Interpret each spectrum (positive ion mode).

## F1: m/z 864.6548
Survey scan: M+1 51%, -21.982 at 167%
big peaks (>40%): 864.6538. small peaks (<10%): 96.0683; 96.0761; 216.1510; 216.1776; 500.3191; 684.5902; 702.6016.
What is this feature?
Composition C48H91NNaO10+; not identified further. Observed at 6.1 min. Energy setting: 30.

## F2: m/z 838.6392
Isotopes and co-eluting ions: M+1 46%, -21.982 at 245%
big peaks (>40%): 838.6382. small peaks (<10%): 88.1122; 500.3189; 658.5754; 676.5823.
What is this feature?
Assigned ions: 658.5754 C40H77NNaO4+, 500.3189 C24H47NNaO8+, 88.1122 C5H14N+. Ion C46H89NNaO10+, likely [M+Na]+ of C46H89NO10; structure open. Likely class: Sphingolipids. Observed at 6.1 min. Energy setting: 30.

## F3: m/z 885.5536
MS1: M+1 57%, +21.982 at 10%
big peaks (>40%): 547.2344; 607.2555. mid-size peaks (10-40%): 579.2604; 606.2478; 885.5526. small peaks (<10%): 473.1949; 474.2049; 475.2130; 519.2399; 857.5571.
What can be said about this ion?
[M+H]+ of C55H72N4O6; a weak lead is Pheophytin-b, C=Cc1c(C)c2cc3nc(c4c5[nH]c(cc6nc(cc1[nH]2)C(C=O)=C6CC)c(C)c5C(=O)C4C(=O)OC)C(CCC(=O)OCC=C(C)CCCC(C)CCCC(C)CCCC(C)C)C3C or something close to it. Likely class: Tetrapyrroles and derivatives. Observed at 6.1 min. Energy setting: 30.
Candidates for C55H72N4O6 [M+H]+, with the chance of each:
Pheophytin-b, C=Cc1c(C)c2cc3nc(c4c5[nH]c(cc6nc(cc1[nH]2)C(C=O)=C6CC)c(C)c5C(=O)C4C(=O)OC)C(CCC(=O)OCC=C(C)CCCC(C)CCCC(C)CCCC(C)C)C3C 67%
none of these 33%

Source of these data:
Source: Arabidopsis thaliana
Mass spectrometer: Thermo Q Exactive HF hybrid Orbitrap
Method: lipidomics, CSH C18, positive mode
Material: plant tissue
Title: Arabidopsis Nit1 knockout metabolomics
